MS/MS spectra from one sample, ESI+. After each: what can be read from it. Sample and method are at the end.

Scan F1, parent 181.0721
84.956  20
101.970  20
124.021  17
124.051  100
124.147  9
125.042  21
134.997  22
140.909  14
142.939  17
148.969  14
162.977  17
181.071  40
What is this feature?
Tentatively Theophylline, Cn1c(=O)c2[nH]cnc2n(C)c1=O (C7H8N4O2, [M+H]+). Some main peaks are unassigned, so the spectrum may be mixed. Retention time: 2.8 min.

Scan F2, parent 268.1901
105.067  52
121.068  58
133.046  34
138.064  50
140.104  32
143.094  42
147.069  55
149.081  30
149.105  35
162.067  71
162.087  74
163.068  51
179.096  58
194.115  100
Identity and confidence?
Tentatively Butaxamine, COc1ccc(OC)c(C(O)C(C)NC(C)(C)C)c1 (C15H25NO3, [M+H]+). Some main peaks are unassigned, so the spectrum may be mixed. Retention time: 3.2 min.

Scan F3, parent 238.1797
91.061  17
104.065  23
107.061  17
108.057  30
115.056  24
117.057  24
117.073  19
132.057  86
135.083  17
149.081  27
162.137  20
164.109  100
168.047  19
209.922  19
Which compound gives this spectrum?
Ion C14H24NO2+, likely [M+H]+ of C14H23NO2; structure open. Some main peaks are unassigned, so the spectrum may be mixed. Retention time: 3.5 min.

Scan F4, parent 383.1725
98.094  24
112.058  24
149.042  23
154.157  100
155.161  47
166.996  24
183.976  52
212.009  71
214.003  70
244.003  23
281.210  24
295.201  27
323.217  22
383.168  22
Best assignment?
CCCCN1CCC(COC(=O)c2cc(Cl)c(N)c3c2OCCO3)CC1; C19H27ClN2O4, [M+H]+. No standard was run. Some main peaks are unassigned, so the spectrum may be mixed. Retention time: 3.8 min.

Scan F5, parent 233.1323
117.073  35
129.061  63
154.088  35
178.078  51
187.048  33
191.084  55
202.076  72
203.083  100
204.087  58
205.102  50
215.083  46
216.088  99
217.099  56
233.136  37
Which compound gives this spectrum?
Ion formula probably C18H17+. Some main peaks are unassigned, so the spectrum may be mixed. Retention time: 4.2 min.

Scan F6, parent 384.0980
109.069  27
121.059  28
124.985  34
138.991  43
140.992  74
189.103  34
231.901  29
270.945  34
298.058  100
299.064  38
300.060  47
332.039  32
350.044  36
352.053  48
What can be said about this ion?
Ion formula C19H20ClNNaO4+; adduct and structure open. This ion alone may not settle the call. Retention time: 4.8 min.

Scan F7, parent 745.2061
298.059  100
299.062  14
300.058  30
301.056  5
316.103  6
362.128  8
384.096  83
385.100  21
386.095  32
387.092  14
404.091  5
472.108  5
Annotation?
Tentatively bezafibrate, CC(C)(Oc1ccc(CCNC(=O)c2ccc(Cl)cc2)cc1)C(=O)O (C19H20ClNO4, [2M+Na]+). This ion alone may not settle the call. Estimated probability 0.54. Retention time: 4.8 min.

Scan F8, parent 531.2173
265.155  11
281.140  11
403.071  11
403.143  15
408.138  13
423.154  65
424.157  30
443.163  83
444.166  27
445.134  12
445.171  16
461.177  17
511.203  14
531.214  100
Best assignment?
Tentatively difluprednate, CCCC(=O)OC1(C(=O)COC(C)=O)CCC2C3CC(F)C4=CC(=O)C=CC4(C)C3(F)C(O)CC21C (C27H34F2O7, [M+Na]+). Estimated probability 0.61. Retention time: 5.3 min.
Chance of each structure for C27H34F2O7 [M+Na]+: difluprednate, CCCC(=O)OC1(C(=O)COC(C)=O)CCC2C3CC(F)C4=CC(=O)C=CC4(C)C3(F)C(O)CC21C (61%); none of these (39%)

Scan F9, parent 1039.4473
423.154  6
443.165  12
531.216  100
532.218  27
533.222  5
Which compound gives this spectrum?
Ion formula probably C54H68F4NaO14+. This ion alone may not settle the call. Some main peaks are unassigned, so the spectrum may be mixed. Retention time: 5.4 min.

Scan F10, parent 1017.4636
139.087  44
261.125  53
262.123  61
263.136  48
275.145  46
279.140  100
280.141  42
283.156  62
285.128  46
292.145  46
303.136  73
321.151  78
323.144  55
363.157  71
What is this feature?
[2M+H]+ of C27H34F2O7; a weak lead is difluprednate, CCCC(=O)OC1(C(=O)COC(C)=O)CCC2C3CC(F)C4=CC(=O)C=CC4(C)C3(F)C(O)CC21C or something close to it. This ion alone may not settle the call. Estimated probability 0.68. Retention time: 5.4 min.

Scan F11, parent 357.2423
105.069  79 C8H9+
119.085  69 C9H11+
131.085  72 C10H11+
133.100  45 C10H13+
143.085  55 C11H11+
145.102  61 C11H13+
147.117  93 C11H15+
149.127  47
159.117  78 C12H15+
161.133  100 C12H17+
169.099  57 C13H13+
197.131  54 C15H17+
223.146  56 C17H19+
279.210  86 C21H27+
What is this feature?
Ion formula probably C23H33O3+. Estimated probability 0.69. Retention time: 5.5 min.
Chance of each structure for C23H32O3 [M+H]+: 16-Dehydropregnenolone acetate, CC(=O)OC1CCC2(C)C(=CCC3C2CCC2(C)C(C(C)=O)=CCC32)C1 (10%); none of these (90%)

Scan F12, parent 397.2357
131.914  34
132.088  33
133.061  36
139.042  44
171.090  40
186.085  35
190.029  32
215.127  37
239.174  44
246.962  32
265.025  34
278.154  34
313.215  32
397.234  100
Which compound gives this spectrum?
Ion formula C23H34NaO4+; adduct and structure open. This ion alone may not settle the call. Some main peaks are unassigned, so the spectrum may be mixed. Retention time: 5.5 min.

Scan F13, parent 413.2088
107.083  7
113.059  11 C6H9O2+
119.086  13 C9H11+
124.996  8
133.064  100 C9H9O+
137.033  9
143.086  8 C11H11+
162.099  8
162.142  8
187.113  8 C13H15O+
189.010  9
213.982  8
263.123  8
302.841  10
Best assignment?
Ion formula probably C23H34KO4+. This ion alone may not settle the call. Estimated probability 0.89. Retention time: 5.5 min.

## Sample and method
MS platform: maXis
Extract: methanol
Run type: standard
Dose: 10 µM
Title: NIH Pharmacologically Active Library
MassIVE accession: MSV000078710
